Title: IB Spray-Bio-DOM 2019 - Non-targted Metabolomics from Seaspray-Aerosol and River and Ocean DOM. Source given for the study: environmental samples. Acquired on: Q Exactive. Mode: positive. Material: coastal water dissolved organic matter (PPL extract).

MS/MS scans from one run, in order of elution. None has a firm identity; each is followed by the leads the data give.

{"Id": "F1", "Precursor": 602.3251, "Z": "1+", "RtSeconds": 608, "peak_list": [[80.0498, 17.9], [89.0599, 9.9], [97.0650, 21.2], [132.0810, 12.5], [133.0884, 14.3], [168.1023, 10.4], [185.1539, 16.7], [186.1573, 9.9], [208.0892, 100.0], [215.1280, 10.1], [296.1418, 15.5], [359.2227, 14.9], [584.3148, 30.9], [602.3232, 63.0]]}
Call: Mass differences fit H2O to 584.3148. Tentative formulas, best first: C33H49NO7P+ (score 0.85, explains 96%). Under C33H49NO7P+: assigned ions: 584.3148 C33H47NO6P+, 359.2227 C22H31O4+, 296.1418 C15H23NO3P+, 215.1280 C11H19O4+, 185.1539 C11H21O2+, 168.1023 C9H14NO2+, 132.0810 C9H10N+, 97.0650 C6H9O+, 80.0498 C5H6N+.

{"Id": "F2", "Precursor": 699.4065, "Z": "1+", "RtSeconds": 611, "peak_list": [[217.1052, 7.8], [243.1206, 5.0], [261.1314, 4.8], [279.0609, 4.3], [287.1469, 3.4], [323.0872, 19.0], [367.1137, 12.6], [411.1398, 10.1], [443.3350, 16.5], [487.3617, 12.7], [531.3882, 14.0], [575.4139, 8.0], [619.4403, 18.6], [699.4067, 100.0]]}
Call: Mass differences fit HPO3 to 619.4403.

{"Id": "F3", "Precursor": 509.2860, "Z": "1+", "RtSeconds": 612, "peak_list": [[243.1206, 3.0], [323.0872, 17.4, "C10H21NaO8P+"], [367.2826, 6.0, "C20H40NaO4+"], [411.3085, 2.6], [429.3194, 100.0, "C22H46NaO6+ (loss of HPO3)"], [491.2748, 3.3], [509.2856, 95.4, "precursor"]]}
Call: [M+Na]+ of C22H47O9P; a weak lead is CCCCCCCCCCCCOCCOCCOCCOCCOCCOP(=O)(O)O or something close to it.
Structure candidates for C22H47O9P [M+Na]+, most likely first: 0.61 CCCCCCCCCCCCOCCOCCOCCOCCOCCOP(=O)(O)O | 0.39 other

{"Id": "F4", "Precursor": 523.3011, "RtSeconds": 616, "peak_list": [[89.0599, 1.8], [95.0857, 1.3], [184.0736, 9.4, "C9H12O4+•"], [185.0776, 2.1], [243.1210, 3.9, "C10H20NaO5+"], [261.1313, 3.4, "C10H22NaO6+"], [279.0609, 1.4], [323.0872, 24.7, "C10H21NaO8P+"], [341.0987, 1.6], [381.2977, 2.1], [399.3092, 3.5, "C21H44NaO5+"], [425.3251, 2.1], [443.3362, 79.3, "C23H48NaO6+ (loss of HPO3)"], [523.3019, 100.0, "precursor"]]}
Call: Ion C23H49NaO9P+, likely [M+Na]+ of C23H49O9P; structure open.
Structure candidates for C23H49O9P [M+Na]+, most likely first: 0.32 CCCCCCCCCCCCCOCCOCCOCCOCCOCCOP(=O)(O)O | 0.05 CC(C)CCCCCCCCCCOCCOCCOCCOCCOCCOP(=O)(O)O (in silico) | 0.63 other

{"Id": "F5", "Precursor": 553.3119, "Z": "1+", "RtSeconds": 616, "peak_list": [[227.2005, 1.0], [243.1201, 1.7], [287.1469, 3.6], [323.0873, 4.3, "C10H21NaO8P+"], [367.1135, 18.7, "C12H25NaO9P+"], [411.3087, 11.1, "C22H44NaO5+"], [455.3351, 3.0], [473.3458, 94.9, "C24H50NaO7+ (loss of HPO3)"], [535.3017, 7.0, "C24H49NaO9P+ (loss of H2O)"], [553.3120, 100.0, "precursor"]]}
Call: Ion C24H51NaO10P+, likely [M+Na]+ of C24H51O10P; structure open.
Structure candidates for C24H51O10P [M+Na]+, most likely first: 0.16 CCCCCCCCCCCCOCCOCCOCCOCCOCCOCCOP(=O)(O)O (in silico) | 0.84 other

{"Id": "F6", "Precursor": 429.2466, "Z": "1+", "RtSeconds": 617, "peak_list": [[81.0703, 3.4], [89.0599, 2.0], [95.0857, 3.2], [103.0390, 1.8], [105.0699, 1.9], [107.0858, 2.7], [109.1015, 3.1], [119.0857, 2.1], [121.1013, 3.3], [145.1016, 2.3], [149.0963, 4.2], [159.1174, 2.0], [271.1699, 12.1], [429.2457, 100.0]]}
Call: Small ions: 159.1174 C12H15+, 149.0963 C10H13O+, 145.1016 C11H13+, 121.1013 C9H13+, 119.0857 C9H11+, 109.1015 C8H13+, 107.0858 C8H11+, 105.0699 C8H9+, 103.0390 C4H7O3+, 95.0857 C7H11+, 89.0599 C4H9O2+, 81.0703 C6H9+. Possible markers: 89.0599 (polyethylene glycol unit).

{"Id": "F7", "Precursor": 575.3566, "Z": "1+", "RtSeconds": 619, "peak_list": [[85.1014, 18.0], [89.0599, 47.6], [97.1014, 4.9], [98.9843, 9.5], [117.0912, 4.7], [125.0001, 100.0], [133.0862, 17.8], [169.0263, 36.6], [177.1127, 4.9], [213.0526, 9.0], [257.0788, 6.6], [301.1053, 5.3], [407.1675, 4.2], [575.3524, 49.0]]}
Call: Small ions: 89.0599 C4H9O2+, 85.1014 C6H13+. Possible markers: 89.0599 (polyethylene glycol unit). Tentative formulas, best first: C26H56O11P+ (score 0.22, explains 98%); C31H52NaO8+ (score 0.14, explains 98%).

{"Id": "F8", "Precursor": 611.3538, "Z": "1+", "RtSeconds": 619, "peak_list": [[115.0868, 6.0], [184.0736, 2.5], [287.1469, 3.1, "C12H24NaO6+"], [323.0871, 5.7], [331.1730, 4.0, "C14H28NaO7+"], [367.1138, 5.1, "C12H25NaO9P+"], [411.1397, 21.0, "C14H29NaO10P+"], [443.3347, 4.8, "C23H48NaO6+"], [469.3512, 6.1, "C25H50NaO6+"], [487.3612, 5.5, "C25H52NaO7+"], [513.3773, 2.7], [531.3885, 72.8, "C27H56NaO8+ (loss of HPO3)"], [593.3445, 4.2, "C27H55NaO10P+ (loss of H2O)"], [611.3542, 100.0, "precursor"]]}
Call: Tentative composition C27H57NaO11P+.
Structure candidates for C27H57O11P [M+Na]+, most likely first: 0.14 CCCCCCCCCCCCCOCCOCCOCCOCCOCCOCCOCCOP(=O)(O)O (in silico) | 0.86 other
